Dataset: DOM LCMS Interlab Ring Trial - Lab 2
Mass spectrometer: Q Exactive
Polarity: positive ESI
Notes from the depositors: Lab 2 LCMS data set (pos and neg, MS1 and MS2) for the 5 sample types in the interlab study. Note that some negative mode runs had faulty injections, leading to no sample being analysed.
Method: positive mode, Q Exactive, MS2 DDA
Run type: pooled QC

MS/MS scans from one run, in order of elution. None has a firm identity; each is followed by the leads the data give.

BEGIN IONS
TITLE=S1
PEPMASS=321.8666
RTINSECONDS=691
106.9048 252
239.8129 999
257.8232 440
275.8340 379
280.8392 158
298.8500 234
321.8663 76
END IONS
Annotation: Likely inorganic or metal-containing ion. Estimated probability 0.80.

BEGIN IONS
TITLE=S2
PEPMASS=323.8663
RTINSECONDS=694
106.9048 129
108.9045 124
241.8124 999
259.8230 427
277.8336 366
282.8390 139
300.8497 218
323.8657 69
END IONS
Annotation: Likely inorganic or metal-containing ion. Estimated probability 0.80.

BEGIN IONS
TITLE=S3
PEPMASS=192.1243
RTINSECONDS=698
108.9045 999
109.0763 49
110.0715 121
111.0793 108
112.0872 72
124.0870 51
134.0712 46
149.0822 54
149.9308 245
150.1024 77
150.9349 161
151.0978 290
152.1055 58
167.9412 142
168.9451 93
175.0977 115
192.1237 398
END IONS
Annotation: Ion C9H14N5+, likely [M+H]+ of C9H13N5; structure open. Much of the strong signal is not assigned to this ion.

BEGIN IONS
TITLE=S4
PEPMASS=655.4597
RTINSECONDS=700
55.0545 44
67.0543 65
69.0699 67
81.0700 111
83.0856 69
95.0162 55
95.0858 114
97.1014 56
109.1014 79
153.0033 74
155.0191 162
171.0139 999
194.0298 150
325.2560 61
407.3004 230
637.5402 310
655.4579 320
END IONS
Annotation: Low-mass fragments fit 109.1014 C8H13+, 97.1014 C7H13+, 95.0858 C7H11+, 83.0856 C6H11+, 81.0700 C6H9+, 69.0699 C5H9+, 67.0543 C5H7+. Formula: undetermined. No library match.

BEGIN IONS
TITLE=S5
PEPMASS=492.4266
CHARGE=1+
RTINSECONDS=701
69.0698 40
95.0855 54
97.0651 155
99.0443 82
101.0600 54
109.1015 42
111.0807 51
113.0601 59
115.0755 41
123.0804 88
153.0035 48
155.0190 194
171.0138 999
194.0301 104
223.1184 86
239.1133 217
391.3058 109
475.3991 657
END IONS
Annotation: Precursor loses NH3 to 475.3991. Low-mass fragments fit 123.0804 C8H11O+, 113.0601 C6H9O2+, 111.0807 C7H11O+, 101.0600 C5H9O2+, 99.0443 C5H7O2+, 97.0651 C6H9O+, 95.0855 C7H11+. Formula: undetermined. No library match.

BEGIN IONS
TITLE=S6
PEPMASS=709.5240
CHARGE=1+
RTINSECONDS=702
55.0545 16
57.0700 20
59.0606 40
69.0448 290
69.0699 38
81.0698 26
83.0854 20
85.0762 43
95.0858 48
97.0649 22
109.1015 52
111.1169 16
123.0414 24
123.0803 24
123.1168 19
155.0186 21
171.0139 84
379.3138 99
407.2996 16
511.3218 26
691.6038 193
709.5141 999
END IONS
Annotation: Low-mass fragments fit 123.1168 C9H15+, 123.0803 C8H11O+, 111.1169 C8H15+, 109.1015 C8H13+, 97.0649 C6H9O+, 95.0858 C7H11+, 85.0762 C4H9N2+, 83.0854 C6H11+, 81.0698 C6H9+, 69.0699 C5H9+, 69.0448 C3H5N2+, 59.0606 C2H7N2+, 57.0700 C4H9+, 55.0545 C4H7+. Formula: undetermined. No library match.

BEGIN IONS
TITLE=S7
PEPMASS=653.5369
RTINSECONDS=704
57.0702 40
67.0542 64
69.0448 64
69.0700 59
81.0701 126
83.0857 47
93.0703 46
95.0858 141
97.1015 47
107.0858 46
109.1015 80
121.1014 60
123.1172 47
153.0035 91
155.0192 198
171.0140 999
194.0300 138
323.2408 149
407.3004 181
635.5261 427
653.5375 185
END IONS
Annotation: Precursor loses H2O to 635.5261. Low-mass fragments fit 121.1014 C9H13+, 109.1015 C8H13+, 95.0858 C7H11+, 81.0701 C6H9+, 69.0700 C5H9+, 69.0448 C3H5N2+, 67.0542 C5H7+. Formula: undetermined. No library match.

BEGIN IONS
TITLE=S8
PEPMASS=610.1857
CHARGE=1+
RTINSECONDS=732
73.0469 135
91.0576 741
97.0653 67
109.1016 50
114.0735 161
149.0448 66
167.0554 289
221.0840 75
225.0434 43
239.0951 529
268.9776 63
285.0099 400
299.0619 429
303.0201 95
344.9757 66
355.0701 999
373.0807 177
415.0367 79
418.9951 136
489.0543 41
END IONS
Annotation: Likely siloxane background ion. Estimated probability 0.95.

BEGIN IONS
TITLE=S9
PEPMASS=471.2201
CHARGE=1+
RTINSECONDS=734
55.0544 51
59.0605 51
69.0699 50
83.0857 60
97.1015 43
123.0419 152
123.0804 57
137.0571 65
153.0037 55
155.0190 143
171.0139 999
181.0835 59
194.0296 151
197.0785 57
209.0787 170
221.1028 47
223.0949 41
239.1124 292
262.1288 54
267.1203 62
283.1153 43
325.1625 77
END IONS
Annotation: Ion formula probably C21H36NaO10+. This ion alone may not settle the call. Estimated probability 0.70.
Annotated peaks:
  m/z 325.1625 C15H26NaO6+
  m/z 283.1153 C12H20NaO6+
  m/z 267.1203 C12H20NaO5+
  m/z 239.1124 C9H19O7+
  m/z 223.0949 C10H16NaO4+
  m/z 221.1028 C9H17O6+
  m/z 209.0787 C9H14NaO4+
  m/z 197.0785 C8H14NaO4+
  m/z 181.0835 C8H14NaO3+
  m/z 171.0139 C3H7O8+
  m/z 155.0190 C3H7O7+
  m/z 153.0037 C3H5O7+
  m/z 137.0571 C6H10NaO2+
  m/z 123.0804 C8H11O+
  m/z 123.0419 C5H8NaO2+
  m/z 97.1015 C7H13+
  m/z 83.0857 C6H11+
  m/z 69.0699 C5H9+
  m/z 55.0544 C4H7+

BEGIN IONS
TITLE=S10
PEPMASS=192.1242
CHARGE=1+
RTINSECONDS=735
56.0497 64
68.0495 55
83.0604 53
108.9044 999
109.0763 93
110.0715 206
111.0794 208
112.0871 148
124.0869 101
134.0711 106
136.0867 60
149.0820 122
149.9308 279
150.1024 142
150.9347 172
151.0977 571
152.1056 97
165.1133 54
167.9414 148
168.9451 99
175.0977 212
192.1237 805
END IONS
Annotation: Ion formula C9H14N5+; adduct and structure open. Estimated probability 0.95.
Annotated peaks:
  m/z 192.1237 C9H14N5+ precursor
  m/z 175.0977 C9H11N4+
  m/z 165.1133 C8H13N4+
  m/z 151.0977 C7H11N4+
  m/z 150.1024 C8H12N3+
  m/z 149.0820 C7H9N4+
  m/z 136.0867 C7H10N3+
  m/z 134.0711 C7H8N3+
  m/z 124.0869 C6H10N3+
  m/z 112.0871 C5H10N3+
  m/z 110.0715 C5H8N3+
  m/z 109.0763 C6H9N2+
  m/z 83.0604 C4H7N2+
  m/z 68.0495 C4H6N+
  m/z 56.0497 C3H6N+

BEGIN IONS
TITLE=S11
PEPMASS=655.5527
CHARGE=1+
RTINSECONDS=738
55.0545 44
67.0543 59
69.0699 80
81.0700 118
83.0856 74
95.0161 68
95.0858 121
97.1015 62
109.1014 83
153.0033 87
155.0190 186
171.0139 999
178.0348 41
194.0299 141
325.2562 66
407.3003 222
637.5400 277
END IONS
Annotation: Low-mass fragments fit 109.1014 C8H13+, 97.1015 C7H13+, 95.0858 C7H11+, 83.0856 C6H11+, 81.0700 C6H9+, 69.0699 C5H9+, 67.0543 C5H7+. Formula: undetermined. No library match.

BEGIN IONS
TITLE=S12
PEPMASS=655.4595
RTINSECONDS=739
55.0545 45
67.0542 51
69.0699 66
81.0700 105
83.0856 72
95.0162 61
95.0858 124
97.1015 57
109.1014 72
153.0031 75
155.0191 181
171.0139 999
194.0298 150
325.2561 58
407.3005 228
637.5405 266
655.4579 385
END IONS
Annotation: Low-mass fragments fit 109.1014 C8H13+, 97.1015 C7H13+, 95.0858 C7H11+, 83.0856 C6H11+, 81.0700 C6H9+, 69.0699 C5H9+, 67.0542 C5H7+. Formula: undetermined. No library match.

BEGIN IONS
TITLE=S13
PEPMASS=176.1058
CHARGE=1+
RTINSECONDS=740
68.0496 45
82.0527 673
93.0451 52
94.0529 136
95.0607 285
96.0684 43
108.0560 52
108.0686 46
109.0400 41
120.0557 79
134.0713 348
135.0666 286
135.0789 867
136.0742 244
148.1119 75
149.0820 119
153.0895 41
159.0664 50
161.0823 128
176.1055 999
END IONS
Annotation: Low-mass fragments fit 161.0823 C8H9N4+, 149.0820 C7H9N4+, 148.1119 C10H14N+, 135.0666 C6H7N4+, 134.0713 C7H8N3+, 120.0557 C6H6N3+, 108.0560 C5H6N3+, 68.0496 C4H6N+. Formula: undetermined. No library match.

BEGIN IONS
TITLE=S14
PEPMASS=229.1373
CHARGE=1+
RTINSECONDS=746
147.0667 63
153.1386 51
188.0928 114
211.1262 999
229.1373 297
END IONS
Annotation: Ion formula probably C11H21N2OS+. Estimated probability 0.65.
Annotated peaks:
  m/z 229.1373 C11H21N2OS+ precursor
  m/z 211.1262 C11H19N2S+
  m/z 153.1386 C9H17N2+

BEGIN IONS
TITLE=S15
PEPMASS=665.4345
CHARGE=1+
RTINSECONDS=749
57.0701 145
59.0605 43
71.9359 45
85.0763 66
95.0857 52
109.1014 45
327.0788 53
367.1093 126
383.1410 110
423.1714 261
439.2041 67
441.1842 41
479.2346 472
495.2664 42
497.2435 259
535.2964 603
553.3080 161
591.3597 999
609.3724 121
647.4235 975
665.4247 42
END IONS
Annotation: Precursor loses H2O to 647.4235, C4H8 to 609.3724. Low-mass fragments fit 95.0857 C7H11+, 85.0763 C4H9N2+, 57.0701 C4H9+. Candidate ion formulas, none certain: C31H61N4O11+ 0.22. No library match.

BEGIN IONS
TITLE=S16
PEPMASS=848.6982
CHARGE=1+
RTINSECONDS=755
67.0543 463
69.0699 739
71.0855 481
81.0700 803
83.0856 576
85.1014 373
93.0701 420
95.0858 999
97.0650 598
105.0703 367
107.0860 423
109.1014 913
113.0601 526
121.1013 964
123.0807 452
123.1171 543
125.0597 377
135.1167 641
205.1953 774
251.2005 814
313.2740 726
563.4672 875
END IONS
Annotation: Low-mass fragments fit 135.1167 C10H15+, 125.0597 C7H9O2+, 123.1171 C9H15+, 123.0807 C8H11O+, 121.1013 C9H13+, 113.0601 C6H9O2+, 109.1014 C8H13+, 107.0860 C8H11+, 105.0703 C8H9+, 97.0650 C6H9O+, 95.0858 C7H11+, 93.0701 C7H9+, 85.1014 C6H13+, 83.0856 C6H11+, 81.0700 C6H9+, 71.0855 C5H11+, 69.0699 C5H9+, 67.0543 C5H7+. Formula: undetermined. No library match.

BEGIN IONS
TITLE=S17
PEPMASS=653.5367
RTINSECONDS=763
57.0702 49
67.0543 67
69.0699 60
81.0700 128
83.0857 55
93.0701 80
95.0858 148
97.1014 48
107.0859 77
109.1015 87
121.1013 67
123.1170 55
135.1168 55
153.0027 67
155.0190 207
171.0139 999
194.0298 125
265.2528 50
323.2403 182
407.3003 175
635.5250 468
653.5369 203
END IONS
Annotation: Precursor loses H2O to 635.5250. Low-mass fragments fit 135.1168 C10H15+, 123.1170 C9H15+, 121.1013 C9H13+, 109.1015 C8H13+, 107.0859 C8H11+, 95.0858 C7H11+, 93.0701 C7H9+, 83.0857 C6H11+, 81.0700 C6H9+, 69.0699 C5H9+, 67.0543 C5H7+. Formula: undetermined. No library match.

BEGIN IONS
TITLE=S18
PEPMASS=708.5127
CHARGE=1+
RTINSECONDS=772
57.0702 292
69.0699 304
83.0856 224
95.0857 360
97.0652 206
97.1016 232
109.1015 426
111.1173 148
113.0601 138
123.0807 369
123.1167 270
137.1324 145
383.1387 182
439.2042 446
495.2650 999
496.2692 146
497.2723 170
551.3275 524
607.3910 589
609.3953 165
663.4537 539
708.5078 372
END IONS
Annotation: Ion formula probably C49H67NNaO+. Estimated probability 0.80.
Annotated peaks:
  m/z 708.5078 C49H67NNaO+ precursor
  m/z 663.4537 C47H60NaO+
  m/z 607.3910 C43H52NaO+
  m/z 551.3275 C39H44NaO+
  m/z 495.2650 C35H36NaO+
  m/z 439.2042 C31H28NaO+
  m/z 137.1324 C10H17+
  m/z 123.1167 C9H15+
  m/z 123.0807 C8H11O+
  m/z 111.1173 C8H15+
  m/z 109.1015 C8H13+
  m/z 97.1016 C7H13+
  m/z 97.0652 C6H9O+
  m/z 95.0857 C7H11+
  m/z 83.0856 C6H11+
  m/z 69.0699 C5H9+
  m/z 57.0702 C4H9+

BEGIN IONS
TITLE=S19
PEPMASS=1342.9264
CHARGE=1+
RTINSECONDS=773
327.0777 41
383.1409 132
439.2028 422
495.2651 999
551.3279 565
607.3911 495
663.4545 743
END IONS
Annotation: Ion formula probably C84H130NO8P2+. This ion alone may not settle the call. Much of the strong signal is not assigned to this ion.

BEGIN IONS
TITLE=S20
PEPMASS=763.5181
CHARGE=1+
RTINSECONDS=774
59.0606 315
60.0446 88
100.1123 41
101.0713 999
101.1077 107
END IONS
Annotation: Low-mass fragments fit 101.1077 C5H13N2+, 101.0713 C4H9N2O+, 60.0446 C2H6NO+, 59.0606 C2H7N2+. Formula: undetermined. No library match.

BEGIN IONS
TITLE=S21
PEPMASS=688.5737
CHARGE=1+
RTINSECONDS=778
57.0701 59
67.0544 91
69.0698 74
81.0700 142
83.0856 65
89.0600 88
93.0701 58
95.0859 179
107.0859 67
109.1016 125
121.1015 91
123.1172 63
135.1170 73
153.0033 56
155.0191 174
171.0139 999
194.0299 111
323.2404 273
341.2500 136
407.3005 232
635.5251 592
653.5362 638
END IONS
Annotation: Precursor loses H2O + NH3 to 653.5362. Low-mass fragments fit 135.1170 C10H15+, 123.1172 C9H15+, 121.1015 C9H13+, 109.1016 C8H13+, 107.0859 C8H11+, 95.0859 C7H11+, 93.0701 C7H9+, 89.0600 C4H9O2+, 83.0856 C6H11+, 81.0700 C6H9+, 69.0698 C5H9+, 67.0544 C5H7+, 57.0701 C4H9+. Formula: undetermined. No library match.

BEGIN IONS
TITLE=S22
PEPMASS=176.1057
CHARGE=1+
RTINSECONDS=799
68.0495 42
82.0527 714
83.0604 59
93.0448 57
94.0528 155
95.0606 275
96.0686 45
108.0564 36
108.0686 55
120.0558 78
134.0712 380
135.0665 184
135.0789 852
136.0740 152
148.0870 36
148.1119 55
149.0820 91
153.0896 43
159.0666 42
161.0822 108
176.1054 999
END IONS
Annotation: Low-mass fragments fit 161.0822 C8H9N4+, 149.0820 C7H9N4+, 148.1119 C10H14N+, 135.0665 C6H7N4+, 134.0712 C7H8N3+, 120.0558 C6H6N3+. Formula: undetermined. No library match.
